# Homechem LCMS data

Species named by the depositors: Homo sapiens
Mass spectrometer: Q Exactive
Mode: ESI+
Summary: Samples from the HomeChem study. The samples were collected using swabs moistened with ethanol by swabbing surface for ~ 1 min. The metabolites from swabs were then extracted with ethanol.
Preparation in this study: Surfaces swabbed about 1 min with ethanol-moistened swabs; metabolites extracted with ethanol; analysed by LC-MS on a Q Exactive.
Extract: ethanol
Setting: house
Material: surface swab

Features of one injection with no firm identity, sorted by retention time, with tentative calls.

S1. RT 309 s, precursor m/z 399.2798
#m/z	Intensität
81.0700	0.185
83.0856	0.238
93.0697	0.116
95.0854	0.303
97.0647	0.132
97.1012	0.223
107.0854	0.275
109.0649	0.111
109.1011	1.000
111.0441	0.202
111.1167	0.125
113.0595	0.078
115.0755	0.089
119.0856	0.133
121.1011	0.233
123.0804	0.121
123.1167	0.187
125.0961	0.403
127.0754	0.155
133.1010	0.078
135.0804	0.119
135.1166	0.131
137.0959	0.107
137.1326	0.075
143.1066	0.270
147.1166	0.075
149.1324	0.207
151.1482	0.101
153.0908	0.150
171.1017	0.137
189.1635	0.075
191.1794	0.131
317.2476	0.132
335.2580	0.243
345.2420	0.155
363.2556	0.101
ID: Fragments with one fitting formula: 171.1017 C9H15O3+, 151.1482 C11H19+, 149.1324 C11H17+, 147.1166 C11H15+, 143.1066 C8H15O2+, 137.1326 C10H17+, 137.0959 C9H13O+, 135.1166 C10H15+, 135.0804 C9H11O+, 133.1010 C10H13+, 127.0754 C7H11O2+, 125.0961 C8H13O+, 123.1167 C9H15+, 119.0856 C9H11+, 115.0755 C6H11O2+, 113.0595 C6H9O2+, 111.1167 C8H15+, 111.0441 C6H7O2+, 109.1011 C8H13+, 109.0649 C7H9O+, 107.0854 C8H11+, 97.1012 C7H13+, 97.0647 C6H9O+, 95.0854 C7H11+, 93.0697 C7H9+, 83.0856 C6H11+, 81.0700 C6H9+.

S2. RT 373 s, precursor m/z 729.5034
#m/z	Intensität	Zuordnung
89.0597	0.145	C4H9O2+
133.0859	0.055	C6H13O3+
227.2006	1.000	C14H27O2+
649.4492	0.144
ID: [M+H]+ of C36H72O14; probably CCCCCCCCCCCC(=O)OCCOCCOCCOCCOCCOCCOCCOCCOCCOCCOCCOCCO or a near isomer. Class: Fatty Acyls. Confidence 0.73.
Candidates for C36H72O14 [M+H]+, with the chance of each: 73% CCCCCCCCCCCC(=O)OCCOCCOCCOCCOCCOCCOCCOCCOCCOCCOCCOCCO | 27% none of these

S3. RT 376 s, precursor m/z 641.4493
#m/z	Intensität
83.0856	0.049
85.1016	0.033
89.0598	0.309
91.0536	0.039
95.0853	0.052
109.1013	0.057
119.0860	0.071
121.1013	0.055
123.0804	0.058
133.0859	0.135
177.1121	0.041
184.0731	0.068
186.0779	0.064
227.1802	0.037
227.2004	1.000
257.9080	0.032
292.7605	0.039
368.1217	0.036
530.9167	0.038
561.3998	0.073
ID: Fragments with one fitting formula: 133.0859 C6H13O3+, 119.0860 C9H11+, 109.1013 C8H13+, 95.0853 C7H11+, 89.0598 C4H9O2+. Tentative formulas, best first: C32H65O12+, score 0.22.

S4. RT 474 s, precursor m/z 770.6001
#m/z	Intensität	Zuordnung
81.0698	0.148	C6H9+
83.0855	0.192	C6H11+
85.1013	0.065	C6H13+
87.0441	0.146	C4H7O2+
89.0597	1.000	C4H9O2+
95.0855	0.126	C7H11+
97.1010	0.235	C7H13+
111.1170	0.145	C8H15+
117.0903	0.077	C6H13O2+
133.0857	0.547	C6H13O3+
177.1118	0.110	C8H17O4+
343.2120	0.058	C18H31O6+
420.6819	0.053
449.9895	0.055
716.3702	0.055
770.6053	0.075	precursor
ID: Ion C40H84NO12+, likely [M+NH4]+ of C40H80O12; structure open. A better scan would help confirm this. Confidence 0.77.
Candidates for C40H80O12 [M+NH4]+, with the chance of each: 15% CCCCCCCCC=CCCCCCCCCOCCOCCOCCOCCOCCOCCOCCOCCOCCOCCOCCO (in silico) | 85% none of these

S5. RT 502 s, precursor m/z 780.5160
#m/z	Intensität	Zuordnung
83.0855	0.042	C6H11+
85.1011	0.184	C6H13+
87.0443	0.088	C4H7O2+
89.0597	1.000	C4H9O2+
97.1011	0.048	C7H13+
117.0905	0.056	C6H13O2+
133.0860	0.378	C6H13O3+
177.1124	0.113	C8H17O4+
433.4806	0.037
445.9860	0.033
459.2829	0.031
546.4375	0.042
660.8182	0.038
683.5336	0.163
700.5519	0.173
ID: Ion C36H78NO14S+, likely [M+NH4]+ of C36H74O14S; structure open. Confidence 0.71.
Candidates for C36H74O14S [M+NH4]+, with the chance of each: 49% CCCCCCCCCCCCCCCCOCCOCCOCCOCCOCCOCCOCCOCCOCCOCCOS(=O)(=O)O | 51% none of these
